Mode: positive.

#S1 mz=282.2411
282.2419 / 100
256.2321 / 10
255.2305 / 10 = C16H31O2+ (loss of HCN)
254.2458 / 19 = C16H32NO+ (loss of CO)
237.2194 / 20 = C16H29O+ (loss of CH3NO)
220.2110 / 7
219.2091 / 10 = C16H27+ (loss of CH5NO2)
143.1044 / 7
135.1118 / 9
107.0869 / 8 = C8H11+ (loss of C9H21NO2)
Result: Ion formula probably C17H32NO2+. tR 5.3 min.
Possible structures for C17H28O2 [M+NH4]+ (probability): 3,7,11-Trimethyl-2,6,10-dodecatrienyl acetate, CC(=O)OCC=C(C)CCC=C(C)CCC=C(C)C 10%; other 90%

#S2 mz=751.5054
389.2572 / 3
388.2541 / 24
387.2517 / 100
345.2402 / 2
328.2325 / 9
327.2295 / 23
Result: Ion formula probably C44H72NaO8+. tR 4.9 min.

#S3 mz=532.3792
532.3867 / 100 = precursor
516.3597 / 36
515.3629 / 78 = C28H51O8+ (loss of NH3)
403.2321 / 70 = C20H35O8+ (loss of C8H19N)
268.1640 / 28
177.1230 / 22
169.1337 / 21
165.0908 / 32 = C10H13O2+
149.0976 / 25 = C10H13O+
133.0835 / 25
Result: Ion formula probably C28H54NO8+. Likely class: Benzene and substituted derivatives. This scan alone may not settle the call. tR 6.8 min.

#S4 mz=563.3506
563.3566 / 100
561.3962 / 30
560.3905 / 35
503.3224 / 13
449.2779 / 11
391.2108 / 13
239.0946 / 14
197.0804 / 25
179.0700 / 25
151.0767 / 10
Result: Ion formula probably C30H52NaO8+. tR 11.1 min.

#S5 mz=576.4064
559.3842 / 85 = C30H55O9+ (loss of NH3)
431.3173 / 58 = C27H43O4+ (loss of C3H15NO5)
400.2871 / 52
399.2868 / 90
367.2626 / 78
299.1860 / 100 = C16H27O5+
279.1926 / 46 = C17H27O3+
257.1912 / 55 = C18H25O+
247.1668 / 47 = C16H23O2+
195.1360 / 71 = C12H19O2+
Result: Ion formula probably C30H58NO9+. This scan alone may not settle the call. tR 6.7 min.

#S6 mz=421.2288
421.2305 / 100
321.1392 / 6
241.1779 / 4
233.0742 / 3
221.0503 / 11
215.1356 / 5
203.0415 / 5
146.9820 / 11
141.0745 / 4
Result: [M+Na]+ of C18H39O7P; best candidate, uncertain: Tri(butoxyethyl)phosphate, CCCCOCCOP(=O)(OCCOCCCC)OCCOCCCC. tR 7.1 min.

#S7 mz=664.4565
664.4601 / 100 = precursor
648.4396 / 12 = C33H62NO11+ (loss of CH4)
647.4386 / 17 = C34H63O11+ (loss of NH3)
618.8975 / 11
308.1750 / 11
239.1392 / 10
233.1919 / 12 = C16H25O+
201.1214 / 10
155.1053 / 11 = C9H15O2+
147.0818 / 9 = C10H11O+
Result: Ion formula probably C34H66NO11+. This scan alone may not settle the call. tR 6.8 min.

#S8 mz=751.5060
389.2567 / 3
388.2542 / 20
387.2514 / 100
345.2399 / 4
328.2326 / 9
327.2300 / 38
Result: Ion formula probably C44H72NaO8+. tR 5.0 min.

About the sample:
Organism: Cyanobacteria
Instrument: maXis
Study design: A crude extract library of field-collected marine cyanobacteria from Panama and the Red Sea, profiled by LC-MS/MS for natural product discovery. Each run is a different field collection, with no designed comparison between groups.
Preparation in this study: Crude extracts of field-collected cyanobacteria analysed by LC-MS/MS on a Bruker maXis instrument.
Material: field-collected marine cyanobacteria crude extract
Method: maXis LC-MS/MS
Project: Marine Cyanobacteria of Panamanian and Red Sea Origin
Tags: cyanobacteria
Repository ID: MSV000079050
